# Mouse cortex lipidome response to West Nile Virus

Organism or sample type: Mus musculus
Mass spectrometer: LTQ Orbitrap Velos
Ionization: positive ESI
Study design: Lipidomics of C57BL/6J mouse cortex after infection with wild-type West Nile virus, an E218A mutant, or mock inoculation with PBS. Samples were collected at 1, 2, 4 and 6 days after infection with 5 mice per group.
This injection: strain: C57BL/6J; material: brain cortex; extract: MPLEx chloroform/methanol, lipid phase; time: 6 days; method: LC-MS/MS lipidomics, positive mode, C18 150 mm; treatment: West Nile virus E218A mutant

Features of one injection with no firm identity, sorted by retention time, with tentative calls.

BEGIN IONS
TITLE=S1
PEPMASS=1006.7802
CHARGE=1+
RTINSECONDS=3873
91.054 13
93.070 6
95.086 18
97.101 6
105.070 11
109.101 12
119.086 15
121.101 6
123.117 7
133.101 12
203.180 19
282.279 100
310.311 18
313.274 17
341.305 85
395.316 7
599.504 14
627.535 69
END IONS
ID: Tentative composition C59H109NO9P+.
Peak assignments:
m/z 91.054 C7H7+
m/z 93.070 C7H9+
m/z 95.086 C7H11+
m/z 97.101 C7H13+
m/z 105.070 C8H9+
m/z 109.101 C8H13+
m/z 119.086 C9H11+
m/z 121.101 C9H13+
m/z 123.117 C9H15+
m/z 133.101 C10H13+
m/z 203.180 C15H23+
m/z 282.279 C18H36NO+
m/z 310.311 C20H40NO+
m/z 313.274 C19H37O3+
m/z 341.305 C21H41O3+
m/z 395.316 C24H43O4+
m/z 599.504 C39H67O4+
m/z 627.535 C41H71O4+
Ranked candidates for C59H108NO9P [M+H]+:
CCCCCC=CCC=CCC=CCC=CCCCC(=O)OC(COC(=O)CCCCCCCCCCCCCCCCC)COP(=O)(O)OCCNC(=O)CCCCCCCCCCCCCCC (25%)
CCCCCC=CCC=CCC=CCC=CCCCC(=O)OCC(COP(=O)(O)OCCNC(=O)CCCCCCCCCCCCCCC)OC(=O)CCCCCCCCCCCCCCCCC (20%)
other (55%)

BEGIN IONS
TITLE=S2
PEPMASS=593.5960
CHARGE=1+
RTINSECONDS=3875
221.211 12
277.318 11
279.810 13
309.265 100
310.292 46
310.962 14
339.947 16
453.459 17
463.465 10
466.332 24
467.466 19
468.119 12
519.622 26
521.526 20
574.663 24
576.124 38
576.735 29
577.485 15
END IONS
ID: Tentative composition C38H77N2O2+.

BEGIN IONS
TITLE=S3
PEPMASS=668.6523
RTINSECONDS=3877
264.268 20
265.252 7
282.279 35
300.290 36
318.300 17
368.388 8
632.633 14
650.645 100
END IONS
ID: Likely the lipid Cer 42:0;O3 (C42H85NO4, [M+H]+).
Peak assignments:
m/z 264.268 C18H34N+
m/z 265.252 C18H33O+
m/z 282.279 C18H36NO+
m/z 300.290 C18H38NO2+
m/z 318.300 C18H40NO3+
m/z 368.388 C24H50NO+
m/z 632.633 C42H82NO2+ (loss of 2 H2O)
m/z 650.645 C42H84NO3+ (loss of H2O)

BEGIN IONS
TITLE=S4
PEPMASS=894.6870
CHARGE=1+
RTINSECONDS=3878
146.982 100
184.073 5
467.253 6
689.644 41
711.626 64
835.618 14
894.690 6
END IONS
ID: Likely the lipid PC 42:1 (C50H98NO8P, [M+Na]+). Another ion of the same compound would help confirm this.
Peak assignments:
m/z 146.982 C2H5NaO4P+
m/z 835.618 C47H89NaO8P+ (loss of C3H9N)
m/z 894.690 precursor

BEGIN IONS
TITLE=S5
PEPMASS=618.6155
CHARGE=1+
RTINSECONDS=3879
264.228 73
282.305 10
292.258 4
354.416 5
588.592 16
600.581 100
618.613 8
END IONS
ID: Tentatively the lipid Cer 41:1;O2 (C41H81NO3, [M+H-H2O]+). This scan alone may not settle the call.
Peak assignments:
m/z 600.581 C41H76O2+•
m/z 618.613 precursor

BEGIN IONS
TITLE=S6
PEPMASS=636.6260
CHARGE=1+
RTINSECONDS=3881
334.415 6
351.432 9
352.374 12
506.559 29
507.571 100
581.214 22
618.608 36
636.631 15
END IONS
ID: Tentative composition C41H82NO3+.

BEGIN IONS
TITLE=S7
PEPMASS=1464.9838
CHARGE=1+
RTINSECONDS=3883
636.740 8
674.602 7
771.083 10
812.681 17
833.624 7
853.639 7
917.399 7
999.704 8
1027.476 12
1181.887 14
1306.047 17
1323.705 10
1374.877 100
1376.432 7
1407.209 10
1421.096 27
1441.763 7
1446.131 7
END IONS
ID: Tentative composition C81H144NO17P2+. Some main peaks are unassigned, so the spectrum may be mixed.

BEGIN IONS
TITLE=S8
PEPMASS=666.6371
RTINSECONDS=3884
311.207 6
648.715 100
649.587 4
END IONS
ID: Tentative composition C42H84NO4+. Some main peaks are unassigned, so the spectrum may be mixed.

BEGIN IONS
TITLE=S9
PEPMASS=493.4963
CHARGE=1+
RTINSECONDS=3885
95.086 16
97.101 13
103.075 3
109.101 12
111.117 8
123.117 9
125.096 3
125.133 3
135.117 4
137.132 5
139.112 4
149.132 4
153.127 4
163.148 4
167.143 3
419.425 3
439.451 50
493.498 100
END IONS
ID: Tentative formulas, best first: C33H65O2+ (100% of fragment height). Under C33H65O2+: fragments: 439.451 C29H59O2+, 419.425 C29H55O+, 167.143 C11H19O+, 163.148 C12H19+, 153.127 C10H17O+, 149.132 C11H17+, 139.112 C9H15O+, 137.132 C10H17+, 135.117 C10H15+, 125.133 C9H17+, 125.096 C8H13O+, 123.117 C9H15+, 111.117 C8H15+, 109.101 C8H13+, 103.075 C5H11O2+, 97.101 C7H13+, 95.086 C7H11+.

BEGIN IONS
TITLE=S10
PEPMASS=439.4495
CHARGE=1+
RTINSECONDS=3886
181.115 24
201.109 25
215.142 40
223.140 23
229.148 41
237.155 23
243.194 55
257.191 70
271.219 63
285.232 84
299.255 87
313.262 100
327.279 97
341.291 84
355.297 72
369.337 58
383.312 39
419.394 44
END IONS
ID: Ion formula C29H59O2+; adduct and structure open. This scan alone may not settle the call. Some main peaks are unassigned, so the spectrum may be mixed.

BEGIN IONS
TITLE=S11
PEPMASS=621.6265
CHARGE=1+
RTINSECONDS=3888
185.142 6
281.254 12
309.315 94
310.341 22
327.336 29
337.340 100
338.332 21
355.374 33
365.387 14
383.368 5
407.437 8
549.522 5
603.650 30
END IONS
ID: Ion formula C40H81N2O2+; adduct and structure open. This scan alone may not settle the call. Some main peaks are unassigned, so the spectrum may be mixed.

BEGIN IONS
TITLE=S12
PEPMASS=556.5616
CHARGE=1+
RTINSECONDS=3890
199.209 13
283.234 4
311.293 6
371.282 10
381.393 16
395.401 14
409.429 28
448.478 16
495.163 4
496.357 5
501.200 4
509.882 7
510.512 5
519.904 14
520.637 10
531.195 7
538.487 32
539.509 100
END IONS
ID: Tentative composition C35H74NO3+. This scan alone may not settle the call. Some main peaks are unassigned, so the spectrum may be mixed.

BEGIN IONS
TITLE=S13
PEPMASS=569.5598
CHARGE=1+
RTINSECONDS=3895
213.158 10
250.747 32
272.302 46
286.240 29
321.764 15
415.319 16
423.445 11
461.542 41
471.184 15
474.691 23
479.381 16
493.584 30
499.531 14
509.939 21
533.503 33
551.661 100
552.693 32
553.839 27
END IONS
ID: Likely inorganic or metal-containing ion.

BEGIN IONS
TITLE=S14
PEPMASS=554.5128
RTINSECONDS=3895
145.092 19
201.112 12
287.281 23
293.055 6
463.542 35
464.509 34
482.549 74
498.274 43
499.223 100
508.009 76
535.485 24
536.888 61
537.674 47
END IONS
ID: Tentative composition C34H68NO4+. This scan alone may not settle the call.

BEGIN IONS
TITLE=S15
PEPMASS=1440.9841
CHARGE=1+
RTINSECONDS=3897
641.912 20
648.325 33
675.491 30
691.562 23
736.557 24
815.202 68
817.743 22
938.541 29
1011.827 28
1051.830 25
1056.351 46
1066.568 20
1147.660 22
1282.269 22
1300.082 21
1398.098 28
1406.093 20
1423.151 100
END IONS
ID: Tentative composition C79H144NO17P2+. Some main peaks are unassigned, so the spectrum may be mixed.
